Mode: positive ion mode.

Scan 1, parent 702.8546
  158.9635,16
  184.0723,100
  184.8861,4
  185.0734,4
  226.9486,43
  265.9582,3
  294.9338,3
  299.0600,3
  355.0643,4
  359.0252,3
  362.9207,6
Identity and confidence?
Probably not a sample metabolite as such: salt cluster ion, C7H14O21P2Na9+. This scan alone may not settle the call. RT 9.6 min.

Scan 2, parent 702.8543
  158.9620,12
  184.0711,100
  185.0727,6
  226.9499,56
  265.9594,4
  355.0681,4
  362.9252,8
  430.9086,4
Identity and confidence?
Probably not a sample metabolite as such: salt cluster ion, C7H14O21P2Na9+. This scan alone may not settle the call. RT 9.6 min.

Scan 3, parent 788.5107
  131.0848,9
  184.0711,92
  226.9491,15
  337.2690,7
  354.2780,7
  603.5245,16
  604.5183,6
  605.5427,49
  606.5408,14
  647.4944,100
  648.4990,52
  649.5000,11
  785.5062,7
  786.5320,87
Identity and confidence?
Mass differences fit C2H8NO4P to 647.4944. RT 9.7 min.

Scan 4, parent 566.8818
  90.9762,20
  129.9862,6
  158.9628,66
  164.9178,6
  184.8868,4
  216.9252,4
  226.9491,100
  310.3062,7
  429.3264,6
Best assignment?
Likely inorganic or metal-containing ion. RT 10.0 min.

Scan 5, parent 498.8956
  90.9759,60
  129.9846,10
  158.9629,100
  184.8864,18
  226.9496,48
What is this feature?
Likely inorganic or metal-containing ion. RT 10.3 min.

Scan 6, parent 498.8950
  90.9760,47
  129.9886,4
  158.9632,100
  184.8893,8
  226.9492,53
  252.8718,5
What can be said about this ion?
Likely inorganic or metal-containing ion. RT 10.3 min.

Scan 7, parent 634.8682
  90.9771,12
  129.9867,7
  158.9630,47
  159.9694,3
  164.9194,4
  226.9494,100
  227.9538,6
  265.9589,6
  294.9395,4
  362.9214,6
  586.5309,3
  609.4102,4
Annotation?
Likely inorganic or metal-containing ion. RT 10.4 min.

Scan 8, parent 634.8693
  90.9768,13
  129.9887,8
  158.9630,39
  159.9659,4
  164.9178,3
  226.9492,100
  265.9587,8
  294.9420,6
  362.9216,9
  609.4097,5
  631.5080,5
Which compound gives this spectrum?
Likely inorganic or metal-containing ion. RT 10.4 min.

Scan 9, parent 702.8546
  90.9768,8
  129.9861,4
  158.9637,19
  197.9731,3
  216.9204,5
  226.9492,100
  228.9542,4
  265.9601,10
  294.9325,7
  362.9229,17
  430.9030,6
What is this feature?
Probably not a sample metabolite as such: salt cluster ion, C7H14O21P2Na9+. RT 10.6 min.

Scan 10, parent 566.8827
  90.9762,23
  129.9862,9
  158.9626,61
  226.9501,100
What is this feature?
Likely inorganic or metal-containing ion. RT 10.6 min.

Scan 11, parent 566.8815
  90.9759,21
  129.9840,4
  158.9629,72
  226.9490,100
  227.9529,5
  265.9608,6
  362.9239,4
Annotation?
Likely inorganic or metal-containing ion. RT 10.6 min.

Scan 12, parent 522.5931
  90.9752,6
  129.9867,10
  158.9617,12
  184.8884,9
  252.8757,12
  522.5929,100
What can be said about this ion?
Likely inorganic or metal-containing ion. RT 10.7 min.

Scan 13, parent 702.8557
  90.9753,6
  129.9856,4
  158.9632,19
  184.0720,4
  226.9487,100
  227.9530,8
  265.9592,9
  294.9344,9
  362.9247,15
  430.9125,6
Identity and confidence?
Probably not a sample metabolite as such: salt cluster ion, C7H14O21P2Na9+. RT 10.7 min.

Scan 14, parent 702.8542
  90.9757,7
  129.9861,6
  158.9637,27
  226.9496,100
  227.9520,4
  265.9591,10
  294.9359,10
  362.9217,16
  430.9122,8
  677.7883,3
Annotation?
Probably not a sample metabolite as such: salt cluster ion, C7H14O21P2Na9+. RT 10.7 min.

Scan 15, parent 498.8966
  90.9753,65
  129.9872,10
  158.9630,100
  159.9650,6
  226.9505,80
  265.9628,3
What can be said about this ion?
Likely inorganic or metal-containing ion. RT 10.9 min.

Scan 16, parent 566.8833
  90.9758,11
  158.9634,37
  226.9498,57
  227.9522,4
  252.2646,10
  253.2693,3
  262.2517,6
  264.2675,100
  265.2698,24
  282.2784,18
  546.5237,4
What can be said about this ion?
Likely inorganic or metal-containing ion. This scan alone may not settle the call. RT 10.9 min.

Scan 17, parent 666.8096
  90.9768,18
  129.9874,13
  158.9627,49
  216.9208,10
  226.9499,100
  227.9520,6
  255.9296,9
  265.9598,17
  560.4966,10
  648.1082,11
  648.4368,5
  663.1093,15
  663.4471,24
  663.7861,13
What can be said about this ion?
Likely inorganic or metal-containing ion. RT 11.0 min.

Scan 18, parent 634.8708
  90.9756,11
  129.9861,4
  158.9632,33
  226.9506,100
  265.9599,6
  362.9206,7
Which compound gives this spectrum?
Likely inorganic or metal-containing ion. RT 11.0 min.

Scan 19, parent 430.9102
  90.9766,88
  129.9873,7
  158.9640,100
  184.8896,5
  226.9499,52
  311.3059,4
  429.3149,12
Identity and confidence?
Likely inorganic or metal-containing ion. RT 11.0 min.

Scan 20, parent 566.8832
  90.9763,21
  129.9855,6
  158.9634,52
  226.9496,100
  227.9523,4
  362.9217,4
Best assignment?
Likely inorganic or metal-containing ion. RT 11.1 min.

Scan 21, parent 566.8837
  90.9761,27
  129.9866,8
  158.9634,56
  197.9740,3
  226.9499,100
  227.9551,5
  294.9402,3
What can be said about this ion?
Likely inorganic or metal-containing ion. RT 11.1 min.

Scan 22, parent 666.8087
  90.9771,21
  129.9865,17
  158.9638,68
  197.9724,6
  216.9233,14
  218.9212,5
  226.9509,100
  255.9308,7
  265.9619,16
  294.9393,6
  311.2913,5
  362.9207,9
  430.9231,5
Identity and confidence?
Likely inorganic or metal-containing ion. RT 11.2 min.

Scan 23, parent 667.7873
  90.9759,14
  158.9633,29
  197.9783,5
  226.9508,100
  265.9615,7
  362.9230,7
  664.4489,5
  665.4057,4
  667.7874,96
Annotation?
Likely inorganic or metal-containing ion. RT 11.3 min.

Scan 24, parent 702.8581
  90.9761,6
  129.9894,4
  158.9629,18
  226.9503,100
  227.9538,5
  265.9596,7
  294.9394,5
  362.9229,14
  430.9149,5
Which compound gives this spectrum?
Probably not a sample metabolite as such: salt cluster ion, C7H14O21P2Na9+. RT 11.3 min.

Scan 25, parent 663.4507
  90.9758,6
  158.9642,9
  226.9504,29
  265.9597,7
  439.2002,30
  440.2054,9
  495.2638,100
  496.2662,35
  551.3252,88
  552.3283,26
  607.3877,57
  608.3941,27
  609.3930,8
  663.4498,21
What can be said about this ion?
Composition C42H64O4P+; not identified further. This scan alone may not settle the call. RT 11.3 min.

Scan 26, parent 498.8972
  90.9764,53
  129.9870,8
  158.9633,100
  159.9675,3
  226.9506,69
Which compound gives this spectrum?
Likely inorganic or metal-containing ion. RT 11.4 min.

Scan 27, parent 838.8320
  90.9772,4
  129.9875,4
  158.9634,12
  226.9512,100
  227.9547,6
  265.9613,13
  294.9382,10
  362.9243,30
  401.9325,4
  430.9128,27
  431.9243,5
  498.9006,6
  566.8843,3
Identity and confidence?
Probably not a sample metabolite as such: salt cluster ion, C9H8O17F12P2Na7+. RT 11.5 min.

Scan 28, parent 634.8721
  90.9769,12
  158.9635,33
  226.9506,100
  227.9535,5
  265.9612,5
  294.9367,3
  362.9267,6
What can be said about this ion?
Likely inorganic or metal-containing ion. RT 11.5 min.

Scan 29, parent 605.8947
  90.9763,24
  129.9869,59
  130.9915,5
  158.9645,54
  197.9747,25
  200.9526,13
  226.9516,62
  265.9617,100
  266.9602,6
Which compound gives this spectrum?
Likely inorganic or metal-containing ion. RT 11.5 min.

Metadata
Species: Mus musculus
Instrument: impact
Preparation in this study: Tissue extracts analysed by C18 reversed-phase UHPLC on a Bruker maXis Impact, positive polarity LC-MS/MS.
Sample: method: C18 RP-UHPLC positive maXis Impact; treatment: Candida colonization; material: vagina
